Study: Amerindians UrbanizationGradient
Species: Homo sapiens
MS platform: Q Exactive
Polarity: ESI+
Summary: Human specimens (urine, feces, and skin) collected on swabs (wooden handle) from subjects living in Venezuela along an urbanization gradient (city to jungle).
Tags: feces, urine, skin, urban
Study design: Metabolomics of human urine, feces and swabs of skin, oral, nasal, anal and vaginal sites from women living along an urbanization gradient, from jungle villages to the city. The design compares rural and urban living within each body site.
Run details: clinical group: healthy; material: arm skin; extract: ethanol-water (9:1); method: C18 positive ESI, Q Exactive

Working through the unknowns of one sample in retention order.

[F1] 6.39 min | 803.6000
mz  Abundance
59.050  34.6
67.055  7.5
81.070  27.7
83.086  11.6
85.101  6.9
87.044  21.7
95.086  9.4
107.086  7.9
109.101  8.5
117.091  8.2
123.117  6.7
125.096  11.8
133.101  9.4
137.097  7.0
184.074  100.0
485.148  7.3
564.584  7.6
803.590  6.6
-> Low-mass fragments fit 137.097 C9H13O+, 123.117 C9H15+, 109.101 C8H13+, 107.086 C8H11+, 95.086 C7H11+, 87.044 C4H7O2+, 85.101 C6H13+, 83.086 C6H11+, 81.070 C6H9+, 67.055 C5H7+, 59.050 C3H7O+.

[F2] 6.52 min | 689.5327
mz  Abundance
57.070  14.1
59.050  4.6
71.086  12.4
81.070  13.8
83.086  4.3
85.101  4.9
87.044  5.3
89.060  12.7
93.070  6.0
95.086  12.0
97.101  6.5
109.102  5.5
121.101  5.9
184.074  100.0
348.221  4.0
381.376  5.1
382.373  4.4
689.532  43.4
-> Low-mass fragments fit 109.102 C8H13+, 97.101 C7H13+, 95.086 C7H11+, 93.070 C7H9+, 89.060 C4H9O2+, 87.044 C4H7O2+, 81.070 C6H9+, 71.086 C5H11+, 57.070 C4H9+.

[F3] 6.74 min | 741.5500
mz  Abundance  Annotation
57.034  25.3  C3H5O+
57.070  23.5  C4H9+
59.050  24.0  C3H7O+
69.070  16.4  C5H9+
71.086  18.0  C5H11+
81.070  22.8  C6H9+
87.044  37.9  C4H7O2+
93.070  14.4  C7H9+
95.086  20.1  C7H11+
97.101  14.2  C7H13+
107.086  17.9  C8H11+
121.101  16.0
146.982  18.0
184.073  29.0  C9H12O4+•
262.253  55.8
401.230  100.0
429.260  18.3
741.551  24.3  precursor
-> Ion formula probably C42H77O10+. Another ion of the same compound would help confirm this.

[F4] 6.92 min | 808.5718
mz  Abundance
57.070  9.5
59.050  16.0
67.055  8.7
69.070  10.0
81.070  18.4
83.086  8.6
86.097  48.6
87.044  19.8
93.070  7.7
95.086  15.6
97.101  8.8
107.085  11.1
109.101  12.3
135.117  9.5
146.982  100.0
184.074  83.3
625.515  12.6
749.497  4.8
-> Low-mass fragments fit 135.117 C10H15+, 109.101 C8H13+, 107.085 C8H11+, 97.101 C7H13+, 95.086 C7H11+, 93.070 C7H9+, 87.044 C4H7O2+, 86.097 C5H12N+, 83.086 C6H11+, 81.070 C6H9+, 69.070 C5H9+, 67.055 C5H7+, 59.050 C3H7O+, 57.070 C4H9+.

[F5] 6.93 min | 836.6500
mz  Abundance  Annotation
59.050  28.8  C3H7O+
81.070  22.5  C6H9+
86.097  7.6  C5H12N+
87.044  20.9  C4H7O2+
95.086  19.0  C7H11+
97.101  6.4  C7H13+
107.086  18.6  C8H11+
109.065  17.1  C7H9O+
109.101  10.5  C8H13+
111.081  7.2  C7H11O+
119.086  8.2  C9H11+
121.101  9.4
133.101  8.4
149.097  17.6
151.112  17.3  C10H15O+
165.092  6.4  C10H13O2+
173.132  6.5  C13H17+
184.074  100.0  C5H15NO4P+
-> Ion formula probably C49H91NO7P+.

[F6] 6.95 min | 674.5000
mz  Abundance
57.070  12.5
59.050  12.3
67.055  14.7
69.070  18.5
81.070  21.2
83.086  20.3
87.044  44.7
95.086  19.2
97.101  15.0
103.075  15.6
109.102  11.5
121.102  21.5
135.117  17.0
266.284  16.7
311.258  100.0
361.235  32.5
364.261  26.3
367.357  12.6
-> Low-mass fragments fit 135.117 C10H15+, 109.102 C8H13+, 97.101 C7H13+, 95.086 C7H11+, 87.044 C4H7O2+, 83.086 C6H11+, 81.070 C6H9+, 69.070 C5H9+, 67.055 C5H7+, 59.050 C3H7O+, 57.070 C4H9+.

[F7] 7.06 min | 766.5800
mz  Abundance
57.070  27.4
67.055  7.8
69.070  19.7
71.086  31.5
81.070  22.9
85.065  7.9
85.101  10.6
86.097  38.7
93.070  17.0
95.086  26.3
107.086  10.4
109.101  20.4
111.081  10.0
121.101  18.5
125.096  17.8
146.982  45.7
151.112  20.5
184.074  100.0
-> Low-mass fragments fit 151.112 C10H15O+, 109.101 C8H13+, 107.086 C8H11+, 95.086 C7H11+, 93.070 C7H9+, 86.097 C5H12N+, 85.101 C6H13+, 85.065 C5H9O+, 81.070 C6H9+, 71.086 C5H11+, 69.070 C5H9+, 67.055 C5H7+, 57.070 C4H9+.

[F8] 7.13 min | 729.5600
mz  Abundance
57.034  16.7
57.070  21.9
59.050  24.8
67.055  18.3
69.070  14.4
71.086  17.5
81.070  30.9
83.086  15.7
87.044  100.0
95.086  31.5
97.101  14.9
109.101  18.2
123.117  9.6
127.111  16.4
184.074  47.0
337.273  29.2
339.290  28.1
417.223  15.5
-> Low-mass fragments fit 123.117 C9H15+, 109.101 C8H13+, 97.101 C7H13+, 95.086 C7H11+, 87.044 C4H7O2+, 83.086 C6H11+, 81.070 C6H9+, 71.086 C5H11+, 69.070 C5H9+, 67.055 C5H7+, 59.050 C3H7O+, 57.070 C4H9+, 57.034 C3H5O+.

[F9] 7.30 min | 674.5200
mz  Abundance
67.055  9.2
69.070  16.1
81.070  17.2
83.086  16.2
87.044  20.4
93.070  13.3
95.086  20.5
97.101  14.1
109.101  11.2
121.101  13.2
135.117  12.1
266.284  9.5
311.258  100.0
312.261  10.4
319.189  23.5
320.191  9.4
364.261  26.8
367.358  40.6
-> Formula candidates: C37H72NO9+ 0.72. Assuming C37H72NO9+: fragments: 367.358 C24H47O2+, 319.189 C19H27O4+, 311.258 C19H35O3+, 266.284 C18H36N+, 135.117 C10H15+, 109.101 C8H13+, 97.101 C7H13+, 95.086 C7H11+, 93.070 C7H9+, 87.044 C4H7O2+, 83.086 C6H11+, 81.070 C6H9+, 69.070 C5H9+, 67.055 C5H7+.

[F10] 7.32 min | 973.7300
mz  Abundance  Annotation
57.034  3.2
73.065  6.0  C4H9O+
81.070  4.8  C6H9+
95.085  4.7  C7H11+
109.101  4.0  C8H13+
121.100  3.5
137.060  3.0
252.268  5.9  C17H34N+
264.268  100.0  C18H34N+
265.273  27.2
282.278  12.1  C18H36NO+
291.799  3.2
631.624  5.6
775.026  3.3
-> Ion formula probably C57H102N2O8P+.

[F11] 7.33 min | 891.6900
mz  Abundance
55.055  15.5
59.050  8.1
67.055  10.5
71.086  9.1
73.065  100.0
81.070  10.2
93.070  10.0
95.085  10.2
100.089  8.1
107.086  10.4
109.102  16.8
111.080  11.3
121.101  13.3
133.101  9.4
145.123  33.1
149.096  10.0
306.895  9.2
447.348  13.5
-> Low-mass fragments fit 145.123 C8H17O2+, 109.102 C8H13+, 107.086 C8H11+, 95.085 C7H11+, 93.070 C7H9+, 81.070 C6H9+, 73.065 C4H9O+, 71.086 C5H11+, 67.055 C5H7+, 59.050 C3H7O+, 55.055 C4H7+.

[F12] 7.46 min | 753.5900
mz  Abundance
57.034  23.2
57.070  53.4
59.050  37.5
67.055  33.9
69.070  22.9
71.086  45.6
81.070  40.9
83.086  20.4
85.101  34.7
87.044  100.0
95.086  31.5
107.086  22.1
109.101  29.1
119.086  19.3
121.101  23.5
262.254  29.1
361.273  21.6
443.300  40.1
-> Ion formula probably C47H78NO6+. The selected precursor is its M+1 isotope peak.

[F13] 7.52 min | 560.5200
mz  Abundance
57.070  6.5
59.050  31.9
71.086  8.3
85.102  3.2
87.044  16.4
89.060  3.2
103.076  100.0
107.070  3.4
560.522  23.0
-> Low-mass fragments fit 103.076 C5H11O2+, 87.044 C4H7O2+, 71.086 C5H11+, 59.050 C3H7O+, 57.070 C4H9+.

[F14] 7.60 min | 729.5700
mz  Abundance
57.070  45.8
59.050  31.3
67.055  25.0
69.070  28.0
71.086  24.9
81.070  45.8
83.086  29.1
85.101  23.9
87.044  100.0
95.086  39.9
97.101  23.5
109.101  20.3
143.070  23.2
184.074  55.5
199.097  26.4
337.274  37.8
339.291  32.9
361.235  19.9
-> Low-mass fragments fit 109.101 C8H13+, 97.101 C7H13+, 95.086 C7H11+, 87.044 C4H7O2+, 85.101 C6H13+, 83.086 C6H11+, 81.070 C6H9+, 71.086 C5H11+, 69.070 C5H9+, 67.055 C5H7+, 59.050 C3H7O+, 57.070 C4H9+.

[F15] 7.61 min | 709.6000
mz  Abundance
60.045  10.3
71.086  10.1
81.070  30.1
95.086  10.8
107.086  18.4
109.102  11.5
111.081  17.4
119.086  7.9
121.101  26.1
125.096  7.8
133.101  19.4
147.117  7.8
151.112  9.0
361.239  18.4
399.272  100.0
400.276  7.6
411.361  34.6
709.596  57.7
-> Low-mass fragments fit 151.112 C10H15O+, 147.117 C11H15+, 119.086 C9H11+, 111.081 C7H11O+, 109.102 C8H13+, 107.086 C8H11+, 95.086 C7H11+, 81.070 C6H9+, 71.086 C5H11+, 60.045 C2H6NO+.

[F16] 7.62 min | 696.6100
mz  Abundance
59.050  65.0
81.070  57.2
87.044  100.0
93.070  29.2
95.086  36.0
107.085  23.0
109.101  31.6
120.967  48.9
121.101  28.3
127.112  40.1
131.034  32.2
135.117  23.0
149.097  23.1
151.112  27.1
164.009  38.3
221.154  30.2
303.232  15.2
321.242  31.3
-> Low-mass fragments fit 135.117 C10H15+, 109.101 C8H13+, 107.085 C8H11+, 95.086 C7H11+, 93.070 C7H9+, 87.044 C4H7O2+, 81.070 C6H9+, 59.050 C3H7O+. Formula candidates: C42H82NO6+ 0.26.

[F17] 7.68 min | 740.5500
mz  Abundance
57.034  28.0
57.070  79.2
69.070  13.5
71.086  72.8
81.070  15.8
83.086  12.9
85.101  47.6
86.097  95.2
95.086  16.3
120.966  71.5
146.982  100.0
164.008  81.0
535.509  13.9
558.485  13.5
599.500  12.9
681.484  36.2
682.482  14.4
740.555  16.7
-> Low-mass fragments fit 95.086 C7H11+, 86.097 C5H12N+, 85.101 C6H13+, 83.086 C6H11+, 81.070 C6H9+, 71.086 C5H11+, 69.070 C5H9+, 57.070 C4H9+, 57.034 C3H5O+.

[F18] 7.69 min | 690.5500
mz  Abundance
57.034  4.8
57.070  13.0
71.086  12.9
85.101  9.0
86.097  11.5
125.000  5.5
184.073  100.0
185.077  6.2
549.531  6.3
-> Low-mass fragments fit 86.097 C5H12N+, 85.101 C6H13+, 71.086 C5H11+, 57.070 C4H9+.

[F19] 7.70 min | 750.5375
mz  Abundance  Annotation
57.034  8.2  C3H5O+
57.070  18.4  C4H9+
67.055  10.4  C5H7+
69.070  7.4  C5H9+
71.086  18.2  C5H11+
79.054  7.0  C6H7+
81.070  13.1  C6H9+
85.101  12.9  C6H13+
86.097  8.9  C5H12N+
93.070  9.9  C7H9+
95.086  11.5  C7H11+
120.966  13.7
121.101  6.0
164.009  14.8  C2H8NNaO4P+
184.073  100.0
185.077  11.2
387.289  12.4
609.525  6.6
-> Ion formula probably C41H78NNaO7P+. Another ion of the same compound would help confirm this.
